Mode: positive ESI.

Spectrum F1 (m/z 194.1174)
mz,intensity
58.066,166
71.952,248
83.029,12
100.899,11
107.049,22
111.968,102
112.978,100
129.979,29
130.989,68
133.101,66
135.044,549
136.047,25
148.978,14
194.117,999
Likely formula C11H16NO2 ([M]+, ion C11H16NO2+). Observed at 3.5 min.
Fragment ions: 58.066 C3H8N+ | 133.101 C10H13+ | 135.044 C8H7O2+ | 194.117 C11H16NO2+ (precursor)
Possible structures for C11H16NO2 [M]+ (probability): 48% (4-carboxyphenyl)methyl-trimethylazanium, C[N+](C)(C)Cc1ccc(C(=O)O)cc1 | 3% (3-carboxyphenyl)methyl-trimethylazanium, C[N+](C)(C)Cc1cccc(C(=O)O)c1 | 49% not listed

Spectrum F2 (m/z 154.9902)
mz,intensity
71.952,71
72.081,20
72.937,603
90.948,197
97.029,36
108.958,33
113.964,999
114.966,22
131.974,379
Reads as inorganic or metal-containing ion. Observed at 3.3 min.

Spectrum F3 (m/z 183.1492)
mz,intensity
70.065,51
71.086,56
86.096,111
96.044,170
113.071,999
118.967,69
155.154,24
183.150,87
Likely formula C10H18N2O ([M+H]+, ion C10H19N2O+). Observed at 3.9 min.
Fragment ions: 70.065 C4H8N+ | 71.086 C5H11+ | 86.096 C5H12N+ | 96.044 C5H6NO+ | 113.071 C5H9N2O+ | 183.150 C10H19N2O+ (precursor)

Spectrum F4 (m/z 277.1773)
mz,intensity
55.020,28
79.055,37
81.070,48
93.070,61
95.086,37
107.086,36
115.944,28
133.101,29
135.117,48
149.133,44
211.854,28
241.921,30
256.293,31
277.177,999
Ion formula probably C15H26NaO3+. A better scan would help confirm this. Observed at 3.8 min.
Fragment ions: 79.055 C6H7+ | 81.070 C6H9+ | 93.070 C7H9+ | 95.086 C7H11+ | 107.086 C8H11+ | 133.101 C10H13+ | 135.117 C10H15+ | 149.133 C11H17+ | 277.177 C15H26NaO3+ (precursor)

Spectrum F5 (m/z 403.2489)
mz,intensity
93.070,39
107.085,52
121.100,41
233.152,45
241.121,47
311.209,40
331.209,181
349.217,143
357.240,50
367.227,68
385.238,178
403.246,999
Ion formula probably C24H35O5+. A better scan would help confirm this. Observed at 3.9 min.
Fragment ions: 93.070 C7H9+ | 107.085 C8H11+ | 121.100 C9H13+ | 349.217 C24H29O2+ | 367.227 C24H31O3+ | 385.238 C24H33O4+ | 403.246 C24H35O5+ (precursor)
Possible structures for C24H34O5 [M+H]+ (probability): 7% Dehydrocholic acid, CC(CCC(=O)O)C1CCC2C3C(=O)CC4CC(=O)CCC4(C)C3CC(=O)C12C | 5% CC12CCC(O)CC1CCC1C2CCC2(C)C(c3ccoc(=O)c3)C(O)CC12O | 5% Bufogenin B, CC12CCC(O)CC1CCC1C2CCC2(C)C(c3ccc(=O)oc3)C(O)CC12O | 83% not listed

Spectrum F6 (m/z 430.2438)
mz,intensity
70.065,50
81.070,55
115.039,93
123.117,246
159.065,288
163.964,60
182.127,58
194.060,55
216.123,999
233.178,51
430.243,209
Likely COC(=O)CCC(=O)OCCN1C(C)(C)CC(OC(=O)CCC(=O)OC)CC1(C)C (C21H35NO8, [M+H]+). Observed at 3.1 min.
Fragment ions: 70.065 C4H8N+ | 81.070 C6H9+ | 115.039 C5H7O3+ (piece *C(=O)CCC(=O)OC) | 123.117 C9H15+ | 159.065 C7H11O4+ (piece *CCOC(=O)CCC(=O)OC) | 194.060 C13H8NO+ | 216.123 C10H18NO4+ | 430.243 C21H36NO8+ (precursor)
Possible structures for C21H35NO8 [M+H]+ (probability): 75% COC(=O)CCC(=O)OCCN1C(C)(C)CC(OC(=O)CCC(=O)OC)CC1(C)C | 25% not listed

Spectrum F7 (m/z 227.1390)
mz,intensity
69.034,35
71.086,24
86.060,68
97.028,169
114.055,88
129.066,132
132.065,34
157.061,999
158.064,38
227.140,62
Tentatively pentobarbital, CCCC(C)C1(CC)C(=O)NC(=O)NC1=O (C11H18N2O3, [M+H]+). Likely class: Azolidines. Observed at 3.9 min.
Fragment ions: 86.060 C4H8NO+ | 97.028 C5H5O2+ | 114.055 C5H8NO2+ | 129.066 C5H9N2O2+ | 157.061 C6H9N2O3+ | 227.140 C11H19N2O3+ (precursor)
Possible structures for C11H18N2O3 [M+H]+ (probability): 56% pentobarbital, CCCC(C)C1(CC)C(=O)NC(=O)NC1=O | 6% 5-ethyl-5-pentan-3-yl-1,3-diazinane-2,4,6-trione, CCC(CC)C1(CC)C(=O)NC(=O)NC1=O | 6% Amobarbital, CCC1(CCC(C)C)C(=O)N=C(O)NC1=O | 5% 5-ethyl-1-pentan-2-yl-1,3-diazinane-2,4,6-trione, CCCC(C)N1C(=O)NC(=O)C(CC)C1=O | 27% not listed

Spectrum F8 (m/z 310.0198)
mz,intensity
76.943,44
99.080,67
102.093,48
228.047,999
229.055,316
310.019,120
Ion formula probably C13H12NO4S2+. Observed at 3.1 min.
Fragment ions: 228.047 C13H10NOS+ | 229.055 C13H11NOS+• | 310.019 C13H12NO4S2+ (precursor)

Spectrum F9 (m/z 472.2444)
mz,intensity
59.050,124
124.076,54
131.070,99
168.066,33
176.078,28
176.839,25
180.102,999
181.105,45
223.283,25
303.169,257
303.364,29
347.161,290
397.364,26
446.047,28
By mass alone: 131.070 C6H11O3+, 124.076 C7H10NO+, 59.050 C3H7O+. Observed at 3.8 min.

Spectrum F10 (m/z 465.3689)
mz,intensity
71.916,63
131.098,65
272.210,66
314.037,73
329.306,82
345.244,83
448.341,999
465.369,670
Ion formula probably C27H49N2O4+. Observed at 3.6 min.
Fragment ions: 329.306 C20H41O3+ | 448.341 C27H46NO4+ | 465.369 C27H49N2O4+ (precursor)

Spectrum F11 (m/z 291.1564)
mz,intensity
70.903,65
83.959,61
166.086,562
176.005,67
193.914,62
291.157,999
Ion formula probably C15H24NaO4+. A better scan would help confirm this. Observed at 3.1 min.

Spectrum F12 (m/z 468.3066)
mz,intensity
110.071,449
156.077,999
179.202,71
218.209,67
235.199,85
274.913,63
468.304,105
Ion formula probably C24H42N3O6+. Observed at 3.5 min.
Fragment ions: 110.071 C5H8N3+ | 156.077 C6H10N3O2+ | 468.304 C24H42N3O6+ (precursor)

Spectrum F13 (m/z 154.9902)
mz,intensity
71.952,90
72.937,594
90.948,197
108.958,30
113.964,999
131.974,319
Reads as inorganic or metal-containing ion. Observed at 3.7 min.

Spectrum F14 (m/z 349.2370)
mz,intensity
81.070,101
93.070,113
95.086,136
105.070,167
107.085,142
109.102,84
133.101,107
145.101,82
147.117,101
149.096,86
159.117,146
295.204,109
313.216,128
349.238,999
Likely Alfadolone, CC12CC(=O)C3C(CCC4CC(O)CCC43C)C1CCC2C(=O)CO (C21H32O4, [M+H]+). Likely class: Steroids and steroid derivatives. Observed at 3.5 min.
Fragment ions: 81.070 C6H9+ | 93.070 C7H9+ | 95.086 C7H11+ | 105.070 C8H9+ | 107.085 C8H11+ | 109.102 C8H13+ | 133.101 C10H13+ | 145.101 C11H13+ | 147.117 C11H15+ | 149.096 C10H13O+ | 159.117 C12H15+ | 313.216 C21H29O2+ | 349.238 C21H33O4+ (precursor)
Possible structures (probability): 70% Alfadolone, CC12CC(=O)C3C(CCC4CC(O)CCC43C)C1CCC2C(=O)CO as [M+H]+ | 7% CC(=O)C1CCC2C3CCC4CC(O)C(O)CC4(C)C3C(=O)CC12C as [M+H]+ | 7% CC(=O)C1(O)CCC2C3CCC4CC(O)CCC4(C)C3C(=O)CC21C as [M+H]+ | 4% CC12CCC(O)CC1CCC1C2C(O)CC2(C)C1CCC2(O)C(=O)CO as [M+H-H2O]+ | 3% CC1(O)CCC2C(CCC3C2C(=O)CC2(C)C(C(=O)CO)CCC32)C1 as [M+H]+ | 9% not listed

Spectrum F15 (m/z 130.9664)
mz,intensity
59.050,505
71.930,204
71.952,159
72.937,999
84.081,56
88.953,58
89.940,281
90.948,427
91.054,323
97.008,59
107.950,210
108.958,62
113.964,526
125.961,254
Reads as inorganic or metal-containing ion. Observed at 3.0 min.

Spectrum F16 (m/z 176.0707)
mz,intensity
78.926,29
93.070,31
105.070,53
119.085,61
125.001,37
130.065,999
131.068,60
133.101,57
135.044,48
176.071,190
Likely Indole-3-acetic acid, O=C(O)Cc1c[nH]c2ccccc12 (C10H9NO2, [M+H]+). Likely class: Indoles and derivatives. Observed at 3.2 min.
Fragment ions: 105.070 C8H9+ | 130.065 C9H8N+ indolylmethyl (quinolinium) | 135.044 C8H7O2+ | 176.071 C10H10NO2+ (precursor)
Possible structures for C10H9NO2 [M+H]+ (probability): 76% Indole-3-acetic acid, O=C(O)Cc1c[nH]c2ccccc12 | 24% not listed

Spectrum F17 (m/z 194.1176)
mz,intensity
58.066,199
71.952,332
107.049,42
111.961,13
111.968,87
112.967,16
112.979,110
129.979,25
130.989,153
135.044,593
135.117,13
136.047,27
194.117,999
Likely formula C11H16NO2 ([M]+, ion C11H16NO2+). Observed at 3.8 min.
Fragment ions: 58.066 C3H8N+ | 107.049 C7H7O+ | 135.044 C8H7O2+ | 194.117 C11H16NO2+ (precursor)
Possible structures for C11H16NO2 [M]+ (probability): 48% (4-carboxyphenyl)methyl-trimethylazanium, C[N+](C)(C)Cc1ccc(C(=O)O)cc1 | 3% (3-carboxyphenyl)methyl-trimethylazanium, C[N+](C)(C)Cc1cccc(C(=O)O)c1 | 49% not listed

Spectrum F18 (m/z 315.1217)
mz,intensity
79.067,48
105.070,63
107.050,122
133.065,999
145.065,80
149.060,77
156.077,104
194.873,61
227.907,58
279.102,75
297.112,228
Tentatively 6-Hydroxyenterolactone, O=C1OCC(Cc2cccc(O)c2)C1Cc1cc(O)ccc1O or a related isomer (C18H18O5, [M+H]+). Likely class: Furanoid lignans. Observed at 3.6 min.
Fragment ions: 105.070 C8H9+ | 107.050 C7H7O+ | 133.065 C9H9O+ | 145.065 C10H9O+ | 149.060 C9H9O2+ | 279.102 C18H15O3+ | 297.112 C18H17O4+
Possible structures for C18H18O5 [M+H]+ (probability): 26% 5-Hydroxyenterolactone, O=C1OCC(Cc2cccc(O)c2)C1Cc1cc(O)cc(O)c1 | 10% 4'-Hydroxyenterolactone, O=C1OCC(Cc2ccc(O)c(O)c2)C1Cc1cccc(O)c1 | 8% 4-Hydroxyenterolactone, O=C1OCC(Cc2cccc(O)c2)C1Cc1ccc(O)c(O)c1 | 4% 6'-Hydroxyenterolactone, O=C1OCC(Cc2cc(O)ccc2O)C1Cc1cccc(O)c1 | 4% 6-Hydroxyenterolactone, O=C1OCC(Cc2cccc(O)c2)C1Cc1cc(O)ccc1O | 48% not listed

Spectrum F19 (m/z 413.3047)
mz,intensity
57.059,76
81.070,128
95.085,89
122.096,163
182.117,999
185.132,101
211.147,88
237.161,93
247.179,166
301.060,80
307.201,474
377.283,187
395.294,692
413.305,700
Ion formula C27H41O3+; adduct and structure open. A better scan would help confirm this. Observed at 3.4 min.

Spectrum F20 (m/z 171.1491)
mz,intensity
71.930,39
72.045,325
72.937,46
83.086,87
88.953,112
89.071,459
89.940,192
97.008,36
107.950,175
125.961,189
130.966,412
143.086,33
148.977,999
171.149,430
Ion formula probably C9H19N2O+. Some main peaks are unassigned, so the spectrum may be mixed. Observed at 3.7 min.

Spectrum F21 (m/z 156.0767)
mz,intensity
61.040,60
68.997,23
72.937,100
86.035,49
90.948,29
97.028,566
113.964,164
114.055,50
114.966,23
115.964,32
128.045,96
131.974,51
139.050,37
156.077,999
Likely formula C6H9N3O2 ([M+H]+, ion C6H10N3O2+). Observed at 3.3 min.
Fragment ions: 97.028 C5H5O2+ | 114.055 C5H8NO2+ | 128.045 C4H6N3O2+ | 139.050 C6H7N2O2+ | 156.077 C6H10N3O2+ (precursor)
Possible structures for C6H9N3O2 [M+H]+ (probability): 34% 5-ethyl-2-imino-1,3-diazinane-4,6-dione, CCC1C(=O)NC(=N)NC1=O | 4% 2-amino-3,5,6,7a-tetrahydrofuro[2,3-d]pyrimidin-4-ol, NC1=NC2OCCC2=C(O)N1 | 62% not listed

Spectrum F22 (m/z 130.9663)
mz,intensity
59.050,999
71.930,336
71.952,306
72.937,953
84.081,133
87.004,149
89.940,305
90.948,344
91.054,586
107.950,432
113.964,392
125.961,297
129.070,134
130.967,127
Reads as inorganic or metal-containing ion. Observed at 3.5 min.

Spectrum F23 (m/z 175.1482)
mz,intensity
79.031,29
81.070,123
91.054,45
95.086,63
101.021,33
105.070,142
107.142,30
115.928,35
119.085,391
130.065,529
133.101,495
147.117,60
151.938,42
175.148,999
Ion formula C13H19+; adduct and structure open. Observed at 3.2 min.
Fragment ions: 81.070 C6H9+ | 91.054 C7H7+ | 95.086 C7H11+ | 105.070 C8H9+ | 119.085 C9H11+ | 133.101 C10H13+ | 147.117 C11H15+ | 175.148 C13H19+ (precursor)

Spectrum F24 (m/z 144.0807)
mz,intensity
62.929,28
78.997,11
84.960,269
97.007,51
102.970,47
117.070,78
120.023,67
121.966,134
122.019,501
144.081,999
Ion formula C10H10N+; adduct and structure open. Possibly formed in the source. Observed at 3.3 min.

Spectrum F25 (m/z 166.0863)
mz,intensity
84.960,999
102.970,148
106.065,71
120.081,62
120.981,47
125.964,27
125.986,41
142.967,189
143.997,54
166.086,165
Ion formula C9H12NO2+; adduct and structure open. Some main peaks are unassigned, so the spectrum may be mixed. Observed at 3.0 min.

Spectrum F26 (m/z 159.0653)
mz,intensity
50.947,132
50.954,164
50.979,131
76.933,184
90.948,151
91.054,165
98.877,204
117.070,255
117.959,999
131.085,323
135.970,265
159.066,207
Reads as inorganic or metal-containing ion. A better scan would help confirm this. Observed at 3.9 min.

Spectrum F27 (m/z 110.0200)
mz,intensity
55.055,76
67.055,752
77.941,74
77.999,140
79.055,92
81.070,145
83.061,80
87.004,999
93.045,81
Reads as magnesium adduct ion (MgC2H4N3O+). A better scan would help confirm this. Observed at 3.6 min.

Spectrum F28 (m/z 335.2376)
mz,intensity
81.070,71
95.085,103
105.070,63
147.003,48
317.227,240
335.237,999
Ion formula C24H31O+; adduct and structure open. A better scan would help confirm this. Observed at 3.9 min.
Fragment ions: 81.070 C6H9+ | 95.085 C7H11+ | 105.070 C8H9+ | 317.227 C24H29+ | 335.237 C24H31O+ (precursor)
Possible structures for C24H30O [M+H]+ (probability): 10% CC12CCC(C(O)c3ccccc3)C(C)(C)C1CCc1ccccc12 | 5% CC1CC=C(C2(O)C3=CCC4C=CC=CC4C3C3=CCCCC32)CC1 | 3% Cc1ccc(C=Cc2cc3c(cc2CO)C(C)(C)CCC3(C)C)cc1 | 82% not listed

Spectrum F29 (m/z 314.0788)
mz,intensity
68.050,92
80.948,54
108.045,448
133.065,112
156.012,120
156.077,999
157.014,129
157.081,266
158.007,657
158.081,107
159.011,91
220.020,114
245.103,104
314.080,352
By mass alone: 156.077 C6H10N3O2+, 108.045 C6H6NO+, 68.050 C4H6N+. Observed at 3.6 min.

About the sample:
Organism: Rattus norvegicus
Mass spectrometer: Q Exactive
Setting: site MI
Material: cecum
Extract: 50% MeOH
Method: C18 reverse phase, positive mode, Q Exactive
Title: CMI - SEED - Cecum Metabolomics
Tags: rat, cecum, SEED, CMI
